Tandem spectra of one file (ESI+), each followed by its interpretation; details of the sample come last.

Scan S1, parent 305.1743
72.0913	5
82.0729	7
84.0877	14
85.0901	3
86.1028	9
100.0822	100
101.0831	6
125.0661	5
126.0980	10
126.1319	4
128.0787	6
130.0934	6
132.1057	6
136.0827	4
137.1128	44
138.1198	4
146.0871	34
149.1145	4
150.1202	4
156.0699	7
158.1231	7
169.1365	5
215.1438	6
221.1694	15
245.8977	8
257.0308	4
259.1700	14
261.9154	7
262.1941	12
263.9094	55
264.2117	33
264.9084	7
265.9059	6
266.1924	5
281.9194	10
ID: Ion formula probably C13H25N2O6+. A better scan would help confirm this. Much of the strong signal is not assigned to this ion. Elutes at 2.2 min.

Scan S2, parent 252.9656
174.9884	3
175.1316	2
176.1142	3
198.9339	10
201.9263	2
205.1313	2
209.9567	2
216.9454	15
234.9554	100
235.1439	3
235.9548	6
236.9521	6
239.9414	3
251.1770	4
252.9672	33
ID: Reads as inorganic or metal-containing ion. Elutes at 2.2 min.

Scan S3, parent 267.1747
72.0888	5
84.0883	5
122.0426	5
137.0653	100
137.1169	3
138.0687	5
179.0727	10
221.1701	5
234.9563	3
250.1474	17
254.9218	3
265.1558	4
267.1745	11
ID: Neutral losses: NH3 to 250.1474. Formula candidates: C11H27N2O3S+, score 0.35. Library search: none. Elutes at 2.2 min.

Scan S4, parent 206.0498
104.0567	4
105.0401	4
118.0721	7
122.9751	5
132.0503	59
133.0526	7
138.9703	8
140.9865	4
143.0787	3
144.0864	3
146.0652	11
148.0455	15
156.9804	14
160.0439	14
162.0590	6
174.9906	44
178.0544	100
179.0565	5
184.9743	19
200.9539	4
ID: Neutral losses: CO to 178.0544, CH2O2 to 160.0439, C2H2O3 to 132.0503. Formula: undetermined. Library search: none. Elutes at 2.3 min.

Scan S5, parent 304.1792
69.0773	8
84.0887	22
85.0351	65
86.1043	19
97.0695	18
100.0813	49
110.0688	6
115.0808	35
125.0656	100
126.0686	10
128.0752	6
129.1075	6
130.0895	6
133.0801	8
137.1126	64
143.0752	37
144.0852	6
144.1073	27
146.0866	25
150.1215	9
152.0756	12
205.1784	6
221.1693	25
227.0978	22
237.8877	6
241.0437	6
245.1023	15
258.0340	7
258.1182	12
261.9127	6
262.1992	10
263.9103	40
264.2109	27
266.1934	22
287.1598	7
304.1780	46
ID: Composition C14H26NO6+; not identified further. Much of the strong signal is not assigned to this ion. Elutes at 2.4 min.

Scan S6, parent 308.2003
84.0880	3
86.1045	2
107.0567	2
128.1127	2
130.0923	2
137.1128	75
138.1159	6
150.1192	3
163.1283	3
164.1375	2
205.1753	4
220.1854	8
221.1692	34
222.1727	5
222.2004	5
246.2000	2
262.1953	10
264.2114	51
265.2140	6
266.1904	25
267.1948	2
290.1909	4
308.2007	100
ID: Ion formula probably C16H26N3O3+. A better scan would help confirm this. Elutes at 2.4 min.

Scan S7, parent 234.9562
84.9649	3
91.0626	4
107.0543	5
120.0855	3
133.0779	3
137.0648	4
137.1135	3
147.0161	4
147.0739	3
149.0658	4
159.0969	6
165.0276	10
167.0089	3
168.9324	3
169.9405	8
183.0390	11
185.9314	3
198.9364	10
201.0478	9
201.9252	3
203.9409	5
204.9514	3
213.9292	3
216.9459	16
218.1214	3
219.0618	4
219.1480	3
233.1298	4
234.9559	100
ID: Reads as inorganic or metal-containing ion. A better scan would help confirm this. Elutes at 2.4 min.

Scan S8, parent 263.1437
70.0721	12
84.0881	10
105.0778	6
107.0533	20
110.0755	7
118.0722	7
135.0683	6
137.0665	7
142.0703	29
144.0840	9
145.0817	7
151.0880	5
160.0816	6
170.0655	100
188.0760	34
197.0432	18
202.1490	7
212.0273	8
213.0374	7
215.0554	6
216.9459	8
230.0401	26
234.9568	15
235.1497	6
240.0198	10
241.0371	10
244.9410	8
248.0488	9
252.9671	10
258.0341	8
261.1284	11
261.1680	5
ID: Formula candidates: C11H23N2O3S+, score 0.21. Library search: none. Elutes at 2.4 min.

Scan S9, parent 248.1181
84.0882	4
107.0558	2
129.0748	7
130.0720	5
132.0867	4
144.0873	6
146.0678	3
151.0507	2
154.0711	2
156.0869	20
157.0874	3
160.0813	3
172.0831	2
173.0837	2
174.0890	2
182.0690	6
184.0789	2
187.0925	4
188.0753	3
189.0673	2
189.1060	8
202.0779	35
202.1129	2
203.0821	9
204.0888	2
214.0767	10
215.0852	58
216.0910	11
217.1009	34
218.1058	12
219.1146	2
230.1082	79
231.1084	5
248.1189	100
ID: Neutral losses: H2O to 230.1082, C2H6O to 202.0779. Formula: undetermined. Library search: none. Elutes at 2.4 min.

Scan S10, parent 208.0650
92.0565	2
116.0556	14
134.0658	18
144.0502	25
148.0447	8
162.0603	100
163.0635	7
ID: C7H14NO4S+; most likely C7H13NO4S as [M+H]+. No structure assigned. Class: Carboxylic acids and derivatives. A better scan would help confirm this. Elutes at 2.6 min.
Peak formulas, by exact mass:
- 162.0603 = C6H12NO2S+ loss of CH2O2
- 148.0447 = C5H10NO2S+ loss of C2H4O2
- 144.0502 = C6H10NOS+ loss of CH2O2 + H2O

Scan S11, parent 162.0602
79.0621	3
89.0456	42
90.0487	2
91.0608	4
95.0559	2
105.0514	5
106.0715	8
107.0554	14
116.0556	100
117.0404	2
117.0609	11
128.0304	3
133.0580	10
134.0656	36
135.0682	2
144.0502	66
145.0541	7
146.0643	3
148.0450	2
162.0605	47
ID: Composition C6H12NO2S+; not identified further. A better scan would help confirm this. Elutes at 2.6 min.

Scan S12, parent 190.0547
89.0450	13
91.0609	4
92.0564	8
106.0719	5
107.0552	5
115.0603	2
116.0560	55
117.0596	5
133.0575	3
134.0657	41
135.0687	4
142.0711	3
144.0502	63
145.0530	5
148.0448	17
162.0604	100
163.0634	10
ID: C7H12NO3S+; most likely C7H11NO3S as [M+H]+. No structure assigned. A better scan would help confirm this. Elutes at 2.6 min.
Peak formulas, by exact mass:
- 162.0604 = C6H12NO2S+ loss of CO
- 148.0448 = C5H10NO2S+ loss of C2H2O
- 134.0657 = C5H12NOS+ loss of C2O2
Ranked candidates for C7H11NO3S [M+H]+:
- CC(NC1CCSC1=O)C(=O)O, p=0.10
- CC1(C)SCC(C(=O)O)N1C=O, p=0.09
- 3-[formyl(methyl)amino]thiolane-3-carboxylic acid, CN(C=O)C1(C(=O)O)CCSC1, p=0.04
- 3-formyl-5,5-dimethyl-1,3-thiazolidine-4-carboxylic acid, CC1(C)SCN(C=O)C1C(=O)O, p=0.03
- 6,6-dimethyl-5-oxothiomorpholine-3-carboxylic acid, CC1(C)SCC(C(=O)O)NC1=O, p=0.03
- none of these, p=0.71

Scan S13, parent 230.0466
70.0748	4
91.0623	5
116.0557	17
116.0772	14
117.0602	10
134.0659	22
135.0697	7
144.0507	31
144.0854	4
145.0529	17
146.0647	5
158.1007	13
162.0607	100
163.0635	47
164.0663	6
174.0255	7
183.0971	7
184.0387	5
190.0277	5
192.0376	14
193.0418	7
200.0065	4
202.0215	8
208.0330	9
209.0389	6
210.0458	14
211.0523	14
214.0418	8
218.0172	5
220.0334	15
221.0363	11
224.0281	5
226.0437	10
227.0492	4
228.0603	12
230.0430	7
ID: Ion formula probably C7H13NNaO4S+. This ion alone may not settle the call. Much of the strong signal is not assigned to this ion. Elutes at 2.6 min.

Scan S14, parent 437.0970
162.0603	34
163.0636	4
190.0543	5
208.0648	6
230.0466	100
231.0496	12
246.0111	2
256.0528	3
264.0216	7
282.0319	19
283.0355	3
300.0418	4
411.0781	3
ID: Ion formula probably C20H18N2NaO8+. Elutes at 2.6 min.
Peak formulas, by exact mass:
- 230.0466 = C12H8NO4+

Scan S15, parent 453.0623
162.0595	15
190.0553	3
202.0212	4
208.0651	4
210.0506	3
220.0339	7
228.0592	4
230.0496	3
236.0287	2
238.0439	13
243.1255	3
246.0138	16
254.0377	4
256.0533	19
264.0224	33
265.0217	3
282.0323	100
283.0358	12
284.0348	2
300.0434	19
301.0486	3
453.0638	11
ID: Formula candidates: C18H17N2O10S+, score 0.18. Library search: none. Elutes at 2.6 min.

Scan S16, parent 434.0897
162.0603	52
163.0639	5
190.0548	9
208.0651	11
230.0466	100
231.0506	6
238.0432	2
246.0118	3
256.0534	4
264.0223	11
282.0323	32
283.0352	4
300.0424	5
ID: Formula candidates: C15H20N3O10S+, score 0.19. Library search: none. Elutes at 2.6 min.

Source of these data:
Source: Mus musculus
MS platform: impact
Preparation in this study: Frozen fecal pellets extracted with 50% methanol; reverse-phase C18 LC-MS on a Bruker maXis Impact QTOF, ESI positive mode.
Run details: time: day 7 post-infection; method: LC-MS C18 positive ESI, maXis Impact; material: feces; infection phase: post; health: Chagas disease (infected); treatment: Trypanosoma cruzi infection (CL+Luc); latitude and longitude as deposited: 32.84 N, 117.26 W; extract: 50% methanol
Tags: Chagas, fecal, Trypanosoma cruzi
Accession: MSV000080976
